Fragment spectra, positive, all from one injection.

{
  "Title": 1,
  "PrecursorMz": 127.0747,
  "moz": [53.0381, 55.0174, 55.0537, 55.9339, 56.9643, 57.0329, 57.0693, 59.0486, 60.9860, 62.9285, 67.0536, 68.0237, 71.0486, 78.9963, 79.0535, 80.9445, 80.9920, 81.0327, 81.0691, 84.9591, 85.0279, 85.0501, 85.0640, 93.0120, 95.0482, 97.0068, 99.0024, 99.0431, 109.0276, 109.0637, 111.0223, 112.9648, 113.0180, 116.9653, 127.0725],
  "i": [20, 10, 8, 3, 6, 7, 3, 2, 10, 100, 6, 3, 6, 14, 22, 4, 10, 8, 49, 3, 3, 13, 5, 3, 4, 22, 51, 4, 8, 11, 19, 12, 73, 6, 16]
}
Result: Ion C7H11O2+, likely [M+H]+ of C7H10O2; structure open. Some main peaks are unassigned, so the spectrum may be mixed. tR 9.2 min.

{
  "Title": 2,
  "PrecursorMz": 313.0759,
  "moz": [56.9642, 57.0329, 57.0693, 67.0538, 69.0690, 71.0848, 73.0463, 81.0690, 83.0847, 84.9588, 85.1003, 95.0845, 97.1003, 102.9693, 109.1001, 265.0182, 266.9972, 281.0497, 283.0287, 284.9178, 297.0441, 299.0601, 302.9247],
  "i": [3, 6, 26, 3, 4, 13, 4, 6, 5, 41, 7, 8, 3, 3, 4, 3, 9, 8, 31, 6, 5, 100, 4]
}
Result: By mass alone: 95.0845 C7H11+, 85.1003 C6H13+, 81.0690 C6H9+, 71.0848 C5H11+, 57.0693 C4H9+, 57.0329 C3H5O+. tR 9.2 min.

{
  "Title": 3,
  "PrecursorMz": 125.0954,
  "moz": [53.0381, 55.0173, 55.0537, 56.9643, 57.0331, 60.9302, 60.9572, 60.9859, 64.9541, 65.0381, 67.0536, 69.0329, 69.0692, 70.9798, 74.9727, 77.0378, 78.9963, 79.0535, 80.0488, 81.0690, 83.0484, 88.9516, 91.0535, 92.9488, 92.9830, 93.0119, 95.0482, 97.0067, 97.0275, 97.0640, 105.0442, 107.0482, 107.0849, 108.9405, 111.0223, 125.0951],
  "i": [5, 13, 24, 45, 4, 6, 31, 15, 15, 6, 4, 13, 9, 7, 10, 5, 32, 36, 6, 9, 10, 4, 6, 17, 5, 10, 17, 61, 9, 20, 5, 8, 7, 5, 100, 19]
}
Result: Ion C8H13O+, likely [M+H]+ of C8H12O; structure open. Some main peaks are unassigned, so the spectrum may be mixed. tR 9.2 min.

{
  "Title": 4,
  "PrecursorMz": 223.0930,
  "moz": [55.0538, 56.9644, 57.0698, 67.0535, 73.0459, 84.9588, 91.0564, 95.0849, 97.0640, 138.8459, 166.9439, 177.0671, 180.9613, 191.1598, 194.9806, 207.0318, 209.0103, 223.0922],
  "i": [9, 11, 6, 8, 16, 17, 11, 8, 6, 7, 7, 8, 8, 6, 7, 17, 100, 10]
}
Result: Ion C10H16NaO4+, likely [M+Na]+ of C10H16O4; structure open. Some main peaks are unassigned, so the spectrum may be mixed. tR 9.2 min.

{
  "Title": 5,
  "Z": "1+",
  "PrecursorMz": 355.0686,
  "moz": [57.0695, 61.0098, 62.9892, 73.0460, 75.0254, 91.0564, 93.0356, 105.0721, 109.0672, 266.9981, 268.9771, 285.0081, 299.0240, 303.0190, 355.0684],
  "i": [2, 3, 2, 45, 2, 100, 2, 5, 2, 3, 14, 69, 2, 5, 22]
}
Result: Reads as siloxane background ion. (p = 0.95). tR 9.2 min.

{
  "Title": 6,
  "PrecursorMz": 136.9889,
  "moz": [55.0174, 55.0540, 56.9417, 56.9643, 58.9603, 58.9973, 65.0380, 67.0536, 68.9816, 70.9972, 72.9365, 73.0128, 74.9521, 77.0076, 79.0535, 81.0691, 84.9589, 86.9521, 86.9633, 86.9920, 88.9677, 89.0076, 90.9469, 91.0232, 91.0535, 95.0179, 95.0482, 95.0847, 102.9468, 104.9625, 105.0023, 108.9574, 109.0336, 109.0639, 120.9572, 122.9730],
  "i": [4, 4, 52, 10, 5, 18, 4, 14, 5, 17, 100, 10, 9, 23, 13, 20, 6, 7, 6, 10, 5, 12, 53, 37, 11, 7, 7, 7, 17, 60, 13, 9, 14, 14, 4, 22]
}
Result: Likely iron adduct ion: FeC2H9O3+. (p = 0.97). tR 9.2 min.

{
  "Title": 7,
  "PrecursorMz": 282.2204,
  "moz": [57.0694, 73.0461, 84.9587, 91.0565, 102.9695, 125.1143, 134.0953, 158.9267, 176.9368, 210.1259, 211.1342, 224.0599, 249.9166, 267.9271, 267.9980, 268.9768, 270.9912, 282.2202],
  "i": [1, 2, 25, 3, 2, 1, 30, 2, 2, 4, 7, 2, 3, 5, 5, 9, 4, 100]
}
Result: Composition C20H28N+; not identified further. tR 9.2 min.

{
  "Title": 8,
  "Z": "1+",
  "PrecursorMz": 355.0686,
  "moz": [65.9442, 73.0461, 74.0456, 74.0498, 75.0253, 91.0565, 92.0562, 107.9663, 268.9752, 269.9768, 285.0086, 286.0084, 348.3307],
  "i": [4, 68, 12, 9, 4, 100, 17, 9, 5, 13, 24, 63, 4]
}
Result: Reads as metal adduct ion. This scan alone may not settle the call. (p = 0.95). tR 9.2 min.

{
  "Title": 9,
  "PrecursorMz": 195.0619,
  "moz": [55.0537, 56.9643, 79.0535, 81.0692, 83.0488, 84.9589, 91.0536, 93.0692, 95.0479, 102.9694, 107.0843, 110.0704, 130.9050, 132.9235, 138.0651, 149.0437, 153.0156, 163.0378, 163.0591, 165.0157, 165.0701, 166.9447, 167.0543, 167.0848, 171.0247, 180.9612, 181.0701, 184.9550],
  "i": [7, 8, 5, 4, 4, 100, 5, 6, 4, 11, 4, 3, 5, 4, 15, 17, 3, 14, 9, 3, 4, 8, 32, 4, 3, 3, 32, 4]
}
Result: Ion formula probably C8H12NaO4+. This ion alone may not settle the call. Some main peaks are unassigned, so the spectrum may be mixed. tR 9.2 min.

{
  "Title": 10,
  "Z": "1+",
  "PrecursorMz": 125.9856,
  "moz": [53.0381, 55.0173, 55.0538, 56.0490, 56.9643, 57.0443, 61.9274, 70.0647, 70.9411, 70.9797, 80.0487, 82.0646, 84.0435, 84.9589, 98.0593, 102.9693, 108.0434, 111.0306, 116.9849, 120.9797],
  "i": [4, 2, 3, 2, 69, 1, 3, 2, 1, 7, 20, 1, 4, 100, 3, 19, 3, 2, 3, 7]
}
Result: Likely calcium adduct ion: CaC3H4NO2+. (p = 0.65). tR 9.2 min.

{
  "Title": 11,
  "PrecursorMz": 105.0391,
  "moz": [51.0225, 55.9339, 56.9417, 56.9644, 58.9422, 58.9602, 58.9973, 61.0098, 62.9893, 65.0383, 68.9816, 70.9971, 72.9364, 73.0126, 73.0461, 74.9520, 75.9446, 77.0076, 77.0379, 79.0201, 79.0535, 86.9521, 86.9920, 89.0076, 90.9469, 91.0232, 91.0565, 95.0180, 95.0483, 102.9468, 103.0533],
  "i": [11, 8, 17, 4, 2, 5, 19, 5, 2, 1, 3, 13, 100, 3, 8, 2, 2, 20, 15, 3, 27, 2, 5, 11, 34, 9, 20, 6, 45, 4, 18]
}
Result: Neutral losses: C2H4 to 77.0076, C2H6O to 58.9973. tR 9.2 min.

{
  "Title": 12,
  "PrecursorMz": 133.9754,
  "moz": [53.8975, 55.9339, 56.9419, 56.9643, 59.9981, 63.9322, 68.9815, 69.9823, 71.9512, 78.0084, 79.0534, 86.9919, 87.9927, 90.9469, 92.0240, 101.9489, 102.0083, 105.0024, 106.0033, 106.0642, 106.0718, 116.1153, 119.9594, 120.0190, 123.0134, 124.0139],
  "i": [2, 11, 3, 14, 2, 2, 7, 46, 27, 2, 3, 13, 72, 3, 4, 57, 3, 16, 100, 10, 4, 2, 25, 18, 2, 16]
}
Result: Neutral losses: CH4O to 101.9489. tR 9.2 min.

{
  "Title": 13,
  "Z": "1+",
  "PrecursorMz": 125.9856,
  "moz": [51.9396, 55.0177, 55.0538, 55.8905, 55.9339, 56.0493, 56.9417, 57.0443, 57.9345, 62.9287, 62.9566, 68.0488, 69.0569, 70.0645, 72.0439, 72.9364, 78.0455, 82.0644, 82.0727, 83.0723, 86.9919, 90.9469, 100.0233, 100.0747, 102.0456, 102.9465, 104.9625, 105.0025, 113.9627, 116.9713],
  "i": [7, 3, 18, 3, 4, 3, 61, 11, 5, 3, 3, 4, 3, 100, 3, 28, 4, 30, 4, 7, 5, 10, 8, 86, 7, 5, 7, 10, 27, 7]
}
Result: Unassigned. tR 9.2 min.

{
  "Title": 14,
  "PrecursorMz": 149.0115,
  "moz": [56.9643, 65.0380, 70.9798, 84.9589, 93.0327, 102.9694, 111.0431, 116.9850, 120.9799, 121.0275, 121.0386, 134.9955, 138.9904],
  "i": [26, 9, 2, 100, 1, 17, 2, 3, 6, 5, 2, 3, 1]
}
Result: Likely calcium adduct ion: CaC3H9O4+. This scan alone may not settle the call. (p = 0.94). tR 9.2 min.

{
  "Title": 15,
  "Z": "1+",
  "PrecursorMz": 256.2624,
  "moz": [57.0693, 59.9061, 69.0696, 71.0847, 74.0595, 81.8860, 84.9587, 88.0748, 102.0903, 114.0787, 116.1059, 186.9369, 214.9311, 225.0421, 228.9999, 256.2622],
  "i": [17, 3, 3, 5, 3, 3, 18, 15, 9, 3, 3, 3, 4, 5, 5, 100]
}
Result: Composition C16H34NO+; not identified further. Class: Fatty Acyls. (p = 1.00). tR 9.2 min.
Peak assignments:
- 57.0693: C4H9+
- 69.0696: C5H9+
- 71.0847: C5H11+
- 74.0595: C3H8NO+
- 88.0748: C4H10NO+
- 102.0903: C5H12NO+
- 116.1059: C6H14NO+
- 256.2622: precursor

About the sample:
Instrument: Orbitrap Fusion Lumos
Run type: blank
Method: C18 HSS T3, positive mode
Dataset: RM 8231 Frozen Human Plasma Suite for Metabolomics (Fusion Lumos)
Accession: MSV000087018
